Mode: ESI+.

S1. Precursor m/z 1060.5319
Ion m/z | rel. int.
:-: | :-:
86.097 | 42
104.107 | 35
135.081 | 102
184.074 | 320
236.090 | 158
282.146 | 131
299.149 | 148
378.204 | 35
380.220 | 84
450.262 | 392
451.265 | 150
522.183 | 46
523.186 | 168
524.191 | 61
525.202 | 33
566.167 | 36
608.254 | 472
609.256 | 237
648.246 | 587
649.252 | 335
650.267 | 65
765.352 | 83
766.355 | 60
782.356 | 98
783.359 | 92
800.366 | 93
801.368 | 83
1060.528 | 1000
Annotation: Low-mass fragments fit 135.081 C9H11O+, 104.107 C5H14NO+, 86.097 C5H12N+. tR 532 s.

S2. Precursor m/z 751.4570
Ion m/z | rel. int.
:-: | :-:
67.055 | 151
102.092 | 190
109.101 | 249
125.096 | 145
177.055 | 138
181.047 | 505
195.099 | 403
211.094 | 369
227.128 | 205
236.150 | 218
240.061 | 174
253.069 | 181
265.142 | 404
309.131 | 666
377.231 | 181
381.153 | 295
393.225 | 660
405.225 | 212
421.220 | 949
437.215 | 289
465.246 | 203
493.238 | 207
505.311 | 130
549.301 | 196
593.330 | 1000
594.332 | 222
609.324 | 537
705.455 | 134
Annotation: Low-mass fragments fit 125.096 C8H13O+, 109.101 C8H13+, 102.092 C5H12NO+, 67.055 C5H7+. tR 534 s.

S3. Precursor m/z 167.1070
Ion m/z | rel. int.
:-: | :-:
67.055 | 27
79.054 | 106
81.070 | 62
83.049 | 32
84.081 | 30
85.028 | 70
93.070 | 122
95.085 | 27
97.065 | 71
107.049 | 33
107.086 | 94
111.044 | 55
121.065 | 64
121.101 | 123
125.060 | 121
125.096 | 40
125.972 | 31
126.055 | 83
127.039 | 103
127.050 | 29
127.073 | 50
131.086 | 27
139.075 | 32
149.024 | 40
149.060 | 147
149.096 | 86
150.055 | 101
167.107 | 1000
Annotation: Mass differences fit H2O to 149.096, C3H6 to 125.060, CH2O2 to 121.101, C2H4O2 to 107.086. Low-mass fragments fit 125.060 C7H9O2+, 121.101 C9H13+, 107.086 C8H11+, 93.070 C7H9+, 79.054 C6H7+. tR 535 s.

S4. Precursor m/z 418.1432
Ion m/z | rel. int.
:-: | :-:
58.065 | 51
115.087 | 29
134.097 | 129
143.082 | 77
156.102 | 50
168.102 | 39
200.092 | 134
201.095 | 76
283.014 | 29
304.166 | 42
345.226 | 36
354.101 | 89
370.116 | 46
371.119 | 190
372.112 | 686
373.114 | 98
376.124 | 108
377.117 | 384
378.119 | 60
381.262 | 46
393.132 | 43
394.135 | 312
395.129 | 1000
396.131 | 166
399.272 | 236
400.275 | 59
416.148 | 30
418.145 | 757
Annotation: Low-mass fragments fit 156.102 C8H14NO2+, 143.082 C6H11N2O2+, 134.097 C9H12N+, 58.065 C3H8N+. tR 541 s.

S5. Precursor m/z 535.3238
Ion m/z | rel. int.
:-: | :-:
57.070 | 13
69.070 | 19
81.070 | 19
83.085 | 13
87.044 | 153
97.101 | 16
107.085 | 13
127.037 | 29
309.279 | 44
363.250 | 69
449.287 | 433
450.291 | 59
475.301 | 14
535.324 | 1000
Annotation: Low-mass fragments fit 87.044 C4H7O2+. tR 542 s.

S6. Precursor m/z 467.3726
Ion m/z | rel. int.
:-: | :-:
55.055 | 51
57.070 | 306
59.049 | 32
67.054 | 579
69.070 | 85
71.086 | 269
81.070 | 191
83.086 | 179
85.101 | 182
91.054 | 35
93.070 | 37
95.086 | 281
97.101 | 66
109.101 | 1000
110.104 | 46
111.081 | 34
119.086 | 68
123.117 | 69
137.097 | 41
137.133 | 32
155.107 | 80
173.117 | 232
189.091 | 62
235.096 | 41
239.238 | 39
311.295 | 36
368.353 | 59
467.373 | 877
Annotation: Best ion formula, uncertain: C28H51O5+. tR 547 s.

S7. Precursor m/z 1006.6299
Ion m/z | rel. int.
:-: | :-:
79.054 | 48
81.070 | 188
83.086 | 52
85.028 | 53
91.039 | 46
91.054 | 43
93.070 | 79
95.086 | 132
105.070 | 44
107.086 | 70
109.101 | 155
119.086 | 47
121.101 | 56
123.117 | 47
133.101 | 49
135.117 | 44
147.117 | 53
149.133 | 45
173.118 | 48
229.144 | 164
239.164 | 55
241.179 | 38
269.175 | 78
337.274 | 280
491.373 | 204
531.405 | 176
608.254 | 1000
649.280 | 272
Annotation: Low-mass fragments fit 109.101 C8H13+, 107.086 C8H11+, 95.086 C7H11+, 93.070 C7H9+, 81.070 C6H9+. tR 547 s.

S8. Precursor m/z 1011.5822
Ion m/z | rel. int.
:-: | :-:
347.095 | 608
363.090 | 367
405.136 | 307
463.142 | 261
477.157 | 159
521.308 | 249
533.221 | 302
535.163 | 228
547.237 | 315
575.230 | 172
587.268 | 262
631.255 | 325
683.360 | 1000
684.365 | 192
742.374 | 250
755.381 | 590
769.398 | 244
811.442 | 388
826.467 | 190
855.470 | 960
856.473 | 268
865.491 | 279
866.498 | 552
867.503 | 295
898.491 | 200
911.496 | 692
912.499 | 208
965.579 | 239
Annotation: Mass differences fit CH2O2 to 965.579. tR 548 s.

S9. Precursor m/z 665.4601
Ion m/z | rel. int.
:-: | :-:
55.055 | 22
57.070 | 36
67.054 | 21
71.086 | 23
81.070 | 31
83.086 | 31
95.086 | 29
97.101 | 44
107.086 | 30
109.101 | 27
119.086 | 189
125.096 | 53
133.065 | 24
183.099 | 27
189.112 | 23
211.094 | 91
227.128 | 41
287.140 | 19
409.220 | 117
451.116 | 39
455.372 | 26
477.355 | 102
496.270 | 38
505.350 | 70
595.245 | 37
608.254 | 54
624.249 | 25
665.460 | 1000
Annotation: Best ion formula, uncertain: C36H66NaO9+. tR 549 s.

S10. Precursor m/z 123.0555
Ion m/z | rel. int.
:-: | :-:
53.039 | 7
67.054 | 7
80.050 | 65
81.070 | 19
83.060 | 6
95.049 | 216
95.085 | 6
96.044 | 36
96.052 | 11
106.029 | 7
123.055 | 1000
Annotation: Mass differences fit HCN to 96.044, HNCO to 80.050. Composition C6H7N2O+; not identified further. tR 551 s.

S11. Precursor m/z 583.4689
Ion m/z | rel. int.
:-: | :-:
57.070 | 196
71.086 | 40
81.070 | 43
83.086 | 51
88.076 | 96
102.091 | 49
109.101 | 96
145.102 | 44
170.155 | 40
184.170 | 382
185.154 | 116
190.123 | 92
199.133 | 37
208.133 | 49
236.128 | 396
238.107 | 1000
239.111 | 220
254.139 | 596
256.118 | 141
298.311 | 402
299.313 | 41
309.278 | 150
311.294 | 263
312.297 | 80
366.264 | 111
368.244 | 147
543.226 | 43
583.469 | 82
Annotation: Best ion formula, uncertain: C36H64NaO4+. This ion alone may not settle the call. Much of the strong signal is not assigned to this ion. tR 552 s.

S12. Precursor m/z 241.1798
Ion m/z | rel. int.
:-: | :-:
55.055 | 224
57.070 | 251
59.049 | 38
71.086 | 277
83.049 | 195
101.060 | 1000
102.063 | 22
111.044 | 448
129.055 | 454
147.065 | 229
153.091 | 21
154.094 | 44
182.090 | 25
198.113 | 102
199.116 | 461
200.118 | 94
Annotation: [M+H-H2O]+ of C14H26O4; a weak lead is Mono(2-ethylhexyl) adipate, CCCCC(CC)COC(=O)CCCCC(=O)O or something close to it. tR 555 s.

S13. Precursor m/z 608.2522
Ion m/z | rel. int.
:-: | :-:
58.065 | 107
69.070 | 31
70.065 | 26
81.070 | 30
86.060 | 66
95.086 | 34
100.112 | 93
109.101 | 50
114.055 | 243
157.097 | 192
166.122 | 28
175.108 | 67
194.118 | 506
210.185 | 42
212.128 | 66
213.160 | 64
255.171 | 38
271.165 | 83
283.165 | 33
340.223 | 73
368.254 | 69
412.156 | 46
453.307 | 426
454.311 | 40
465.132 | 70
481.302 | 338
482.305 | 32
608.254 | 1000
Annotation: Low-mass fragments fit 157.097 C7H13N2O2+, 114.055 C5H8NO2+, 100.112 C6H14N+, 86.060 C4H8NO+, 58.065 C3H8N+. tR 556 s.

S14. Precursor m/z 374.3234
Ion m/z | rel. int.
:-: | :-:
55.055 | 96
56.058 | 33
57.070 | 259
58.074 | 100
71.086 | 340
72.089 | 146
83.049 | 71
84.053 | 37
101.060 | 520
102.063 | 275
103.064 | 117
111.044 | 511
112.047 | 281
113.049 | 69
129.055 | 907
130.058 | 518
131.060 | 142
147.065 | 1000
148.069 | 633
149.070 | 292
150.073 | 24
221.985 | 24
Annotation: Low-mass fragments fit 147.065 C6H11O4+, 129.055 C6H9O3+, 111.044 C6H7O2+, 101.060 C5H9O2+, 71.086 C5H11+. tR 556 s.

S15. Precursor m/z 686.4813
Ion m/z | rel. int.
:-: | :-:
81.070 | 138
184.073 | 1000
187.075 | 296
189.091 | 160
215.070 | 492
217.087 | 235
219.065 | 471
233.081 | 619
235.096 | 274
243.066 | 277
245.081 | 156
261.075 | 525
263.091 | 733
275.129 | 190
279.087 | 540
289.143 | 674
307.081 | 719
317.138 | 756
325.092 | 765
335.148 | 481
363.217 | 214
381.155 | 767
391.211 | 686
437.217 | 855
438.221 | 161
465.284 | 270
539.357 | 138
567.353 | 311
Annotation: Low-mass fragments fit 81.070 C6H9+. tR 558 s.

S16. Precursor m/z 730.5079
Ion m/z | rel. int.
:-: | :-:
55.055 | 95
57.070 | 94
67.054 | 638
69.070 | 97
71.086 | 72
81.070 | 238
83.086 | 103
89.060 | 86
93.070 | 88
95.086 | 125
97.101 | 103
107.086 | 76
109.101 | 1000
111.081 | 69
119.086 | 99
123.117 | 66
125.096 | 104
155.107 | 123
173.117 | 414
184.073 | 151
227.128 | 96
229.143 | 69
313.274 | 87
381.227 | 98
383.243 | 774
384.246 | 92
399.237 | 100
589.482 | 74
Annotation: Low-mass fragments fit 173.117 C9H17O3+, 109.101 C8H13+, 95.086 C7H11+, 81.070 C6H9+, 67.054 C5H7+. Candidate ion formulas, none certain: C39H72NO11+ (100% of fragment height). tR 558 s.

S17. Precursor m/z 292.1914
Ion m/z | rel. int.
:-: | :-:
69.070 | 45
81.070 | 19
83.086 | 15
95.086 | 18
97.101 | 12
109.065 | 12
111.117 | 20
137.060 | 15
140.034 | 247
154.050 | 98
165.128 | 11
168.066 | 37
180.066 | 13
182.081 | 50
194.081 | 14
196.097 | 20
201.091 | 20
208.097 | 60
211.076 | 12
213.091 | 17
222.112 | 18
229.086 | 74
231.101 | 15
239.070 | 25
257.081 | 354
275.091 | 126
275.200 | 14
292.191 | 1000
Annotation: Likely formula C17H25NO3 ([M+H]+, ion C17H26NO3+). tR 559 s.

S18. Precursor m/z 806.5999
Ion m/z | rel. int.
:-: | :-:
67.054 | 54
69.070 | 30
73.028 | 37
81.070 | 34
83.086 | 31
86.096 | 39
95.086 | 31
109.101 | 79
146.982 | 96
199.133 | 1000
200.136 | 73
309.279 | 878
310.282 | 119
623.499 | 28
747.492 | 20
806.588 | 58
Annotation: Low-mass fragments fit 109.101 C8H13+, 67.054 C5H7+. tR 561 s.

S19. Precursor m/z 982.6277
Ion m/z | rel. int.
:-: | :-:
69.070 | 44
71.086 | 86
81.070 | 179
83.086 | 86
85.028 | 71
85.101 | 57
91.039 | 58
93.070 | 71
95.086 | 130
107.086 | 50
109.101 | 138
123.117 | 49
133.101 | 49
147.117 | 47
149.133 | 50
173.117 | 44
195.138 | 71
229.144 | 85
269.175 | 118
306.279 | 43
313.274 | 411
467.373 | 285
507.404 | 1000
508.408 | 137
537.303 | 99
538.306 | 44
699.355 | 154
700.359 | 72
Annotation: Low-mass fragments fit 109.101 C8H13+, 95.086 C7H11+, 83.086 C6H11+, 81.070 C6H9+, 71.086 C5H11+. tR 563 s.

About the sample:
Instrument: Q Exactive
Study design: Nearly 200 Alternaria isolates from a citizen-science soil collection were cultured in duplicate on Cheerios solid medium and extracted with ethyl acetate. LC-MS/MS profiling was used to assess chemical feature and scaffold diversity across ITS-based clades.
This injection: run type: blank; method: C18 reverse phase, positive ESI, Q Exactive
Data set: Chemical and Genetic Fungal Diversity
